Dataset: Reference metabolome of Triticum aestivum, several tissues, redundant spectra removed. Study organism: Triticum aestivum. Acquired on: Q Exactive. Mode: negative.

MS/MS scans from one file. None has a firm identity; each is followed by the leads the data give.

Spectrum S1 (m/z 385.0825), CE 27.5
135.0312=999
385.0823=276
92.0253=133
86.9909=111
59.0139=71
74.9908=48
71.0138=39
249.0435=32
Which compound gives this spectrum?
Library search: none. Ranked ion formulas (unconfirmed): C14H17N4O7S- (score 0.81, explains 93%). Top candidate: [M-H]- of C14H18N4O7S. Under C14H17N4O7S-: main product ions: 135.0312 C5H3N4O-, 92.0253 C4H2N3-, 86.9909 C3H3OS-, 74.9908 C2H3OS-, 59.0139 C2H3O2-.

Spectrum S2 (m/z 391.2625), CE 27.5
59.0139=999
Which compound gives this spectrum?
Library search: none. Ranked ion formulas (unconfirmed): C19H39N2O4S- (score 0.22, explains 78%). By mass alone: 59.0139 C2H3O2-.

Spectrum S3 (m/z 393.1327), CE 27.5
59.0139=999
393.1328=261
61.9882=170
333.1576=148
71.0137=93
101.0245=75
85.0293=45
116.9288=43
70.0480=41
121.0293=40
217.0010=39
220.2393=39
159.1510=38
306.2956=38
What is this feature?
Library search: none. No confident formula. By mass alone: 101.0245 C4H5O3-, 71.0137 C3H3O2-, 59.0139 C2H3O2-.

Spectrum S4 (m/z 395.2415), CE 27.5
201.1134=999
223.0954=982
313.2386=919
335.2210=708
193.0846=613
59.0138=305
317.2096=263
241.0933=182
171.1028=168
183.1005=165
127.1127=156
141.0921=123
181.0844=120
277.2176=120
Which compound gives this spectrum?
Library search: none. No confident formula. Losses from the precursor: C2H4O2 to 335.2210. By mass alone: 171.1028 C9H15O3-, 141.0921 C8H13O2-, 127.1127 C8H15O-, 59.0138 C2H3O2-.

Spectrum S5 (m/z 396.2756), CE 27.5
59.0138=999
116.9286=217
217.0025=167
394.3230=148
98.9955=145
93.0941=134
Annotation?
Best ion formula, uncertain: C22H38NO5-.
Peaks:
98.9955 = C3HNO3-•
59.0138 = C2H3O2-

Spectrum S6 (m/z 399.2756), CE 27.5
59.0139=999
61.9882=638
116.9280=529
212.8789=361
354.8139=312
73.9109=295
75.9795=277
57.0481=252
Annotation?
Best ion formula, uncertain: C22H39O6-. Some main peaks are unassigned, so the spectrum may be mixed.

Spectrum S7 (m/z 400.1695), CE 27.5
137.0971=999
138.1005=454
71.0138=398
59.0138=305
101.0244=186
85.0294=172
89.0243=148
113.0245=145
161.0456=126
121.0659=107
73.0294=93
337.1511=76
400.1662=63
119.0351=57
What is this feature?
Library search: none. No confident formula. By mass alone: 161.0456 C6H9O5-, 137.0971 C9H13O-, 121.0659 C8H9O-, 119.0351 C4H7O4-, 113.0245 C5H5O3-, 101.0244 C4H5O3-, 89.0243 C3H5O3-, 85.0294 C4H5O2-, 73.0294 C3H5O2-, 71.0138 C3H3O2-, 59.0138 C2H3O2-.

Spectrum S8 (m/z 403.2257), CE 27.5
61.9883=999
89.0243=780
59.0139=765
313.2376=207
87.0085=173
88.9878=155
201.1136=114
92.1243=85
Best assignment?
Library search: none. Ranked ion formulas (unconfirmed): C19H35N2O5S- (score 0.14, explains 94%). By mass alone: 89.0243 C3H5O3-, 87.0085 C3H3O3-, 59.0139 C2H3O2-. Commonly read as 89.0243 (lactate), though other structures fit.

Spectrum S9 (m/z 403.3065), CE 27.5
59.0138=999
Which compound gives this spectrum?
Best ion formula, uncertain: C22H43O6-.
Peaks:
59.0138 = C2H3O2-

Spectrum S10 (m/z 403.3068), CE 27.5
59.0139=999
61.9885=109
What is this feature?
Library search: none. Ranked ion formulas (unconfirmed): C22H43O6- (score 0.55, explains 61%). By mass alone: 59.0139 C2H3O2-.

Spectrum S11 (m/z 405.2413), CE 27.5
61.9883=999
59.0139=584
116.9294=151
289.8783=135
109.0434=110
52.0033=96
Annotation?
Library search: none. Ranked ion formulas (unconfirmed): C19H37N2O5S- (score 0.13, explains 66%). By mass alone: 59.0139 C2H3O2-.

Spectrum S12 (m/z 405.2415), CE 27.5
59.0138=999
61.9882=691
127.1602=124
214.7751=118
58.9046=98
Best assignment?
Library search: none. Ranked ion formulas (unconfirmed): C19H37N2O5S- (score 0.10, explains 64%). By mass alone: 59.0138 C2H3O2-.

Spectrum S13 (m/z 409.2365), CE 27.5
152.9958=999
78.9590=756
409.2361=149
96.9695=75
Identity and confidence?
Probably LPA 16:0, C19H39O7P, as [M-H]-.
Peaks:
409.2361 = C19H38O7P- precursor
152.9958 = C3H6O5P-
96.9695 = H2O4P-
78.9590 = O3P-

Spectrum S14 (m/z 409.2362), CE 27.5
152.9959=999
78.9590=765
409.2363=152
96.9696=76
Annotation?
Probably LPA 16:0, C19H39O7P, as [M-H]-.
Peaks:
409.2363 = C19H38O7P- precursor
152.9959 = C3H6O5P-
96.9696 = H2O4P-
78.9590 = O3P-

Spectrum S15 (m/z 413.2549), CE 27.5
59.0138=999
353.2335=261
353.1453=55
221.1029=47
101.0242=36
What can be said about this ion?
Best ion formula, uncertain: C22H37O7-.
Peaks:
353.2335 = C20H33O5- (loss of C2H4O2)
221.1029 = C9H17O6-
59.0138 = C2H3O2-

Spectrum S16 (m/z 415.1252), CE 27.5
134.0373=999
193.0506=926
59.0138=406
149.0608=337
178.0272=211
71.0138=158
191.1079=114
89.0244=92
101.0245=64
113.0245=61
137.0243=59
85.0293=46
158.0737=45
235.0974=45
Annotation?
[M+CH3COO]- of C16H20O9; a weak lead is COc1cc(C=CC(=O)O)ccc1OC1OC(CO)C(O)C(O)C1O or something close to it.
Peaks:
235.0974 = C13H15O4-
193.0506 = C10H9O4-
191.1079 = C12H15O2-
178.0272 = C9H6O4-•
149.0608 = C9H9O2-
137.0243 = C7H5O3-
134.0373 = C8H6O2-•
113.0245 = C5H5O3-
101.0245 = C4H5O3-
89.0244 = C3H5O3-
85.0293 = C4H5O2-
71.0138 = C3H3O2-
59.0138 = C2H3O2-
Structure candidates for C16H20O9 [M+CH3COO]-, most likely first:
COc1cc(C=CC(=O)O)ccc1OC1OC(CO)C(O)C(O)C1O 13%
COc1ccc(C=CC(=O)O)cc1OC1OC(CO)C(O)C(O)C1O 3%
something else 84%

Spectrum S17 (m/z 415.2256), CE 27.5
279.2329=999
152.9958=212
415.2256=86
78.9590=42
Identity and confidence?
[M-H]- of C21H37O6P; a weak lead is CPA(18:2(9Z,12Z)/0:0), CCCCCC=CCC=CCCCCCCCC(=O)OCC1COP(=O)(O)O1 or something close to it.
Peaks:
415.2256 = C21H36O6P- precursor
279.2329 = C18H31O2-
152.9958 = C3H6O5P-
78.9590 = O3P-
Structure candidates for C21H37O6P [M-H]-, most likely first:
CPA(18:2(9Z,12Z)/0:0), CCCCCC=CCC=CCCCCCCCC(=O)OCC1COP(=O)(O)O1 69%
something else 31%

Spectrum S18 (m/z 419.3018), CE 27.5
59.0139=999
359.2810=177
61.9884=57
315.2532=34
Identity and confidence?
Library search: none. Ranked ion formulas (unconfirmed): C22H43O7- (score 0.82, explains 71%); C23H39N4O3- (score 0.09, explains 81%). Under C22H43O7-: main product ions: 359.2810 C20H39O5-, 59.0139 C2H3O2-. Losses from the precursor: C2H4O2 to 359.2810.

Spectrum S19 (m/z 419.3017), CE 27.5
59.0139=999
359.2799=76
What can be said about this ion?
Best ion formula, uncertain: C22H43O7-.
Peaks:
359.2799 = C20H39O5- (loss of C2H4O2)
59.0139 = C2H3O2-

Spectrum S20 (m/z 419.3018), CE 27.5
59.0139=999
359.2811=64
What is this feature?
Best ion formula, uncertain: C22H43O7-.
Peaks:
359.2811 = C20H39O5- (loss of C2H4O2)
59.0139 = C2H3O2-

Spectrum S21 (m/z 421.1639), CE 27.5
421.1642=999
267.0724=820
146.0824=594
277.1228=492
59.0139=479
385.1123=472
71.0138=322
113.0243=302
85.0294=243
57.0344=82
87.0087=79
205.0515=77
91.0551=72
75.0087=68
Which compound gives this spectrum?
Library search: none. No confident formula. By mass alone: 146.0824 C6H12NO3-, 113.0243 C5H5O3-, 91.0551 C7H7-, 87.0087 C3H3O3-, 85.0294 C4H5O2-, 75.0087 C2H3O3-, 71.0138 C3H3O2-, 59.0139 C2H3O2-, 57.0344 C3H5O-. Commonly read as 113.0243 (hexuronic acid or hexose fragment), though other structures fit.

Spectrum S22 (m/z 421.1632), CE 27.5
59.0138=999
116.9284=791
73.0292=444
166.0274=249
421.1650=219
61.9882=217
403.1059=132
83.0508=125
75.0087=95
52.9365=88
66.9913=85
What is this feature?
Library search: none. No confident formula. By mass alone: 75.0087 C2H3O3-, 73.0292 C3H5O2-, 59.0138 C2H3O2-.

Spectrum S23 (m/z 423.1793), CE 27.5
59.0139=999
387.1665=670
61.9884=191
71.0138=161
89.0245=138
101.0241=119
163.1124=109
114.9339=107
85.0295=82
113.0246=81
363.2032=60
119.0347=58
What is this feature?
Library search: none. Ranked ion formulas (unconfirmed): C18H32O9P- (score 0.88, explains 79%). Under C18H32O9P-: fragment formulas: 163.1124 C11H15O-, 119.0347 C4H7O4-, 113.0246 C5H5O3-, 101.0241 C4H5O3-, 89.0245 C3H5O3-, 85.0295 C4H5O2-, 71.0138 C3H3O2-, 59.0139 C2H3O2-.

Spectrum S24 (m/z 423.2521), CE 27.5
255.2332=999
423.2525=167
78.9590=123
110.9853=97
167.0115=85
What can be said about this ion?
[M-H]- of C20H41O7P; a weak lead is CCCCCCCCCCCCCCCC(=O)OCC(O)COP(=O)(O)OC or something close to it. Likely class: Glycerophospholipids.
Peaks:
423.2525 = C20H40O7P- precursor
255.2332 = C16H31O2-
167.0115 = C4H8O5P-
110.9853 = CH4O4P-
78.9590 = O3P-
Structure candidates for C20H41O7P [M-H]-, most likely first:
CCCCCCCCCCCCCCCC(=O)OCC(O)COP(=O)(O)OC 56%
CCCCCCCCCCCCCCCC(=O)OC(CO)COP(=O)(O)OC (in silico) 4%
(2-methoxy-3-phosphonooxypropyl) hexadecanoate, CCCCCCCCCCCCCCCC(=O)OCC(COP(=O)(O)O)OC 4%
something else 36%

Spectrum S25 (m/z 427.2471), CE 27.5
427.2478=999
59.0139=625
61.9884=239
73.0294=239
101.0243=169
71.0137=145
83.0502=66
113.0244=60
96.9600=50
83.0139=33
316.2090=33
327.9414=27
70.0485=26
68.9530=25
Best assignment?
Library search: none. No confident formula. By mass alone: 113.0244 C5H5O3-, 101.0243 C4H5O3-, 83.0502 C5H7O-, 83.0139 C4H3O2-, 73.0294 C3H5O2-, 71.0137 C3H3O2-, 59.0139 C2H3O2-.

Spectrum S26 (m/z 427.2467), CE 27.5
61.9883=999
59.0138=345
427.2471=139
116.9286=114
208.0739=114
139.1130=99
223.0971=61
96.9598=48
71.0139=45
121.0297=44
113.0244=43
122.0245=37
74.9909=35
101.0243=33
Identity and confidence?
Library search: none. No confident formula. By mass alone: 139.1130 C9H15O-, 59.0138 C2H3O2-.

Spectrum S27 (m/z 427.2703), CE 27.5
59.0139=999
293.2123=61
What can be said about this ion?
Best ion formula, uncertain: C23H39O7-.
Peaks:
293.2123 = C18H29O3-
59.0139 = C2H3O2-

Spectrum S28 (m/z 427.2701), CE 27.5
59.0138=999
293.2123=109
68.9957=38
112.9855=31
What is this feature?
Best ion formula, uncertain: C23H39O7-.
Peaks:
293.2123 = C18H29O3-
59.0138 = C2H3O2-

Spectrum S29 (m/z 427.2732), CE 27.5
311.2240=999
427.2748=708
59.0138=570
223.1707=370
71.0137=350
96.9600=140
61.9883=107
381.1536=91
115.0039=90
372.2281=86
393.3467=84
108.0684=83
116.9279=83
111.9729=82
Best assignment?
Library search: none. No confident formula. By mass alone: 115.0039 C4H3O4-, 71.0137 C3H3O2-, 59.0138 C2H3O2-.
